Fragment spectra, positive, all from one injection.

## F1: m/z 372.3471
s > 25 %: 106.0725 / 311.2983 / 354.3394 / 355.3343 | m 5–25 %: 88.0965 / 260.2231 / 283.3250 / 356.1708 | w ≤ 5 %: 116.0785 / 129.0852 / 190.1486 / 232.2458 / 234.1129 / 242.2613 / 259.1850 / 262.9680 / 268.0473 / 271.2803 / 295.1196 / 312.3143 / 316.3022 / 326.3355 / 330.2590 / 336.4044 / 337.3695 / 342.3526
Tentative composition C22H46NO3+. Some main peaks are unassigned, so the spectrum may be mixed. Retention 29.1 min.

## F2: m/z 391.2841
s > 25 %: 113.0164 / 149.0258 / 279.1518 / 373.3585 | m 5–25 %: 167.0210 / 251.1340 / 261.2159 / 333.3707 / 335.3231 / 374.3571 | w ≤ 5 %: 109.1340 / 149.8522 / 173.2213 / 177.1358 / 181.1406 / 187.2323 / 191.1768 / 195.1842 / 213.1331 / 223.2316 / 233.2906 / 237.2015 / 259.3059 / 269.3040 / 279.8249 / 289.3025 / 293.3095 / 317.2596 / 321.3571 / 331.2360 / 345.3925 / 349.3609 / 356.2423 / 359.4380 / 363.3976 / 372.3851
Tentative composition C24H39O4+. Some main peaks are unassigned, so the spectrum may be mixed. Retention 29.1 min.

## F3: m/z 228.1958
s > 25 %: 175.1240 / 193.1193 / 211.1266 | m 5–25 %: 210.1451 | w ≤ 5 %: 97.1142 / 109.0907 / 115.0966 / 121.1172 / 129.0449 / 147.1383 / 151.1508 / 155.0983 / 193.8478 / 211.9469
Composition C13H26NO2+; not identified further. This scan alone may not settle the call. Some main peaks are unassigned, so the spectrum may be mixed. Retention 29.3 min.

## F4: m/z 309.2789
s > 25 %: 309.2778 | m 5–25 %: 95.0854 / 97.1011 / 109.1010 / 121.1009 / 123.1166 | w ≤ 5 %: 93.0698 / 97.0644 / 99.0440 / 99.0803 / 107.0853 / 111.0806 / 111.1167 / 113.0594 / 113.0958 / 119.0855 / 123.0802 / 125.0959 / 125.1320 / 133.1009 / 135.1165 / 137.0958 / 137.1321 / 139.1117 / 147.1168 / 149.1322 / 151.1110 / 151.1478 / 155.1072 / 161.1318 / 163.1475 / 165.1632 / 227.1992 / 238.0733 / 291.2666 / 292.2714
Composition C20H37O2+; not identified further. Confidence 1.00. Retention 29.4 min.
Annotated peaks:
  309.2778: C20H37O2+ precursor
  291.2666: C20H35O+
  227.1992: C14H27O2+
  165.1632: C12H21+
  163.1475: C12H19+
  161.1318: C12H17+
  155.1072: C9H15O2+
  151.1478: C11H19+
  151.1110: C10H15O+
  149.1322: C11H17+
  147.1168: C11H15+
  139.1117: C9H15O+
  137.1321: C10H17+
  137.0958: C9H13O+
  135.1165: C10H15+
  133.1009: C10H13+
  125.1320: C9H17+
  125.0959: C8H13O+
  123.1166: C9H15+
  123.0802: C8H11O+
  121.1009: C9H13+
  119.0855: C9H11+
  113.0958: C7H13O+
  113.0594: C6H9O2+
  111.1167: C8H15+
  111.0806: C7H11O+
  109.1010: C8H13+
  107.0853: C8H11+
  99.0803: C6H11O+
  99.0440: C5H7O2+
  97.1011: C7H13+
  97.0644: C6H9O+
  95.0854: C7H11+
  93.0698: C7H9+

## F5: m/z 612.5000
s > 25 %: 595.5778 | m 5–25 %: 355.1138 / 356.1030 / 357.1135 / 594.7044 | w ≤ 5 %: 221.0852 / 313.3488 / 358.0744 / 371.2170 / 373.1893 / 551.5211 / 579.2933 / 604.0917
Composition C32H70NO9+; not identified further. This scan alone may not settle the call. Some main peaks are unassigned, so the spectrum may be mixed. Retention 29.4 min.

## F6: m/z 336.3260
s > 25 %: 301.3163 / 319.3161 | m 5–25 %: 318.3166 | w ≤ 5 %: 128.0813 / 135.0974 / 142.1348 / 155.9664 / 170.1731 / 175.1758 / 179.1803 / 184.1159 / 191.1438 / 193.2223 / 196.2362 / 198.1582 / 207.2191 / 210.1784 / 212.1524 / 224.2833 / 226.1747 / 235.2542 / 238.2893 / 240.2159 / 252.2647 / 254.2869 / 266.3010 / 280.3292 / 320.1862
Composition C22H42NO+; not identified further. This scan alone may not settle the call. Some main peaks are unassigned, so the spectrum may be mixed. Retention 29.7 min.

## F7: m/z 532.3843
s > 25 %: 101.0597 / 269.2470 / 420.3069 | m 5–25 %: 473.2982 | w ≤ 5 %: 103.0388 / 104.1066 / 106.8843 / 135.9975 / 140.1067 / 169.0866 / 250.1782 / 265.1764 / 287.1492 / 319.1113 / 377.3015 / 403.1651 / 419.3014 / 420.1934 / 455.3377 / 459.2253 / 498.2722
Formula candidates: C28H54NO8+ 0.42. Retention 29.8 min.

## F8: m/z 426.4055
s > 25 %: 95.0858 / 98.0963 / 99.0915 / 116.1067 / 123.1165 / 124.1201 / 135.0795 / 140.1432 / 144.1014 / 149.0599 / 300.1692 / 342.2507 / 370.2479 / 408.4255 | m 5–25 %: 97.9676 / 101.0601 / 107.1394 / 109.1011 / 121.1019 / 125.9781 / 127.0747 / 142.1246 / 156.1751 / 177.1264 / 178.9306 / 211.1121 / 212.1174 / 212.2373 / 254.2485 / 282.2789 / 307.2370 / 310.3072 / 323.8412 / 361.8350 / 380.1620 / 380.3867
Low-mass fragments fit 156.1751 C10H22N+, 140.1432 C9H18N+, 123.1165 C9H15+, 121.1019 C9H13+, 109.1011 C8H13+, 101.0601 C5H9O2+, 99.0915 C5H11N2+, 98.0963 C6H12N+, 95.0858 C7H11+. Retention 29.8 min.

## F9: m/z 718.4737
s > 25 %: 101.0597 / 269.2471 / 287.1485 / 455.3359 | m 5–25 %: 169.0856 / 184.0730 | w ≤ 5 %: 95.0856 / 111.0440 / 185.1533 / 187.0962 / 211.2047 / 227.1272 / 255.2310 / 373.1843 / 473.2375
Ion C37H68NO12+, likely [M+NH4]+ of C37H64O12; structure open. Likely class: Carboxylic acids and derivatives. Confidence 0.90. Retention 29.9 min.
Annotated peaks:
  455.3359: C26H47O6+
  287.1485: C14H23O6+
  269.2471: C17H33O2+
  184.0730: C9H12O4+•
  169.0856: C9H13O3+
  111.0440: C6H7O2+
  101.0597: C5H9O2+

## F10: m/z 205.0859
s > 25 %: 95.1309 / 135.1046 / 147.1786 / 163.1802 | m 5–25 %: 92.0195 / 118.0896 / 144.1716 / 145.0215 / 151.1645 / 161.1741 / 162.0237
Composition C12H13O3+; not identified further. This scan alone may not settle the call. Some main peaks are unassigned, so the spectrum may be mixed. Retention 30.0 min.

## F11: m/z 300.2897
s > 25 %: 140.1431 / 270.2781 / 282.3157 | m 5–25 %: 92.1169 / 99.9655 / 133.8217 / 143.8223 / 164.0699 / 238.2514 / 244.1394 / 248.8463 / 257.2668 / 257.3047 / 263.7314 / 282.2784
Tentative composition C18H38NO2+. Confidence 0.83. Retention 30.0 min.
Annotated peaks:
  282.2784: C18H36NO+
  270.2781: C17H36NO+
  238.2514: C16H32N+
  140.1431: C9H18N+

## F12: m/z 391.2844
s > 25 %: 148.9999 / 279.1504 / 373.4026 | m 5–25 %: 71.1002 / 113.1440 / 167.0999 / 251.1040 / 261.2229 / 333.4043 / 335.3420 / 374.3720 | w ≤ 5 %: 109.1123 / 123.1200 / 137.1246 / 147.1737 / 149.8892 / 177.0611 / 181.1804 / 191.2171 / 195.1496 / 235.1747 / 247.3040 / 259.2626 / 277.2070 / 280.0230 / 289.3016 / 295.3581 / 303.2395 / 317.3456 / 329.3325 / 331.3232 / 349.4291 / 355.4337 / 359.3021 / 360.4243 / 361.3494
Tentative composition C22H40NaO4+. This scan alone may not settle the call. Retention 30.1 min.

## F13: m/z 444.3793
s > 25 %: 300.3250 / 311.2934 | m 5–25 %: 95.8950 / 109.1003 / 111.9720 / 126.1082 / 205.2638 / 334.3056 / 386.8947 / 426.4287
Formula candidates: C24H50N3O4+ 0.21. Retention 30.2 min.

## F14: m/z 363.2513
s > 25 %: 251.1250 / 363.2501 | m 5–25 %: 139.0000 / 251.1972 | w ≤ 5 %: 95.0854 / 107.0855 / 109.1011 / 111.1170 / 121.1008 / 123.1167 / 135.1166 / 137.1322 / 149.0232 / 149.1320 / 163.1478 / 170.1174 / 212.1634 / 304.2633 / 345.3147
Likely Bis(2-ethylhexyl), CCCCC(CC)COC(=O)C=CC(=O)OCC(CC)CCCC or a close isomer (C20H36O4, [M+Na]+). Likely class: Fatty Acyls. Confidence 0.76. Retention 30.2 min.
Chance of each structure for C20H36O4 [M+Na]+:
  Bis(2-ethylhexyl), CCCCC(CC)COC(=O)C=CC(=O)OCC(CC)CCCC, p=0.38
  2-Butenedioic acid (2Z)-, dioctyl ester, CCCCCCCCOC(=O)C=CC(=O)OCCCCCCCC, p=0.07
  bis(6-methylheptyl) (Z)-but-2-enedioate, CC(C)CCCCCOC(=O)C=CC(=O)OCCCCCC(C)C, p=0.03
  something else, p=0.52
Annotated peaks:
  363.2501: C20H36NaO4+ precursor
  251.1972: C14H28NaO2+
  251.1250: C12H20NaO4+
  139.0000: C4H4NaO4+

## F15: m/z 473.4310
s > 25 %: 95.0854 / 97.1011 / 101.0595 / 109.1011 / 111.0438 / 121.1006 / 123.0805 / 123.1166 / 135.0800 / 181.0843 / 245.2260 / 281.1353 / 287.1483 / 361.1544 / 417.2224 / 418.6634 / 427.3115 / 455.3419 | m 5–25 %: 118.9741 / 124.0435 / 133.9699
Low-mass fragments fit 123.1166 C9H15+, 121.1006 C9H13+, 109.1011 C8H13+, 97.1011 C7H13+, 95.0854 C7H11+. Retention 30.3 min.

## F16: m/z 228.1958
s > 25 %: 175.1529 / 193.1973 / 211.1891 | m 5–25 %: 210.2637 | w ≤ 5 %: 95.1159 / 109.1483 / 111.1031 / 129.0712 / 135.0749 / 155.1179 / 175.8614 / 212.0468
Tentative composition C13H26NO2+. Some main peaks are unassigned, so the spectrum may be mixed. Retention 30.3 min.

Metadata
Organism or sample type: Homo sapiens
Instrument: LTQ Orbitrap Velos
Sample: material: primary lung fibroblasts; treatment: icMERS-CoV infection; method: lipidomics LC-MS/MS, HSST3 column, positive mode; time: 12 h
Project: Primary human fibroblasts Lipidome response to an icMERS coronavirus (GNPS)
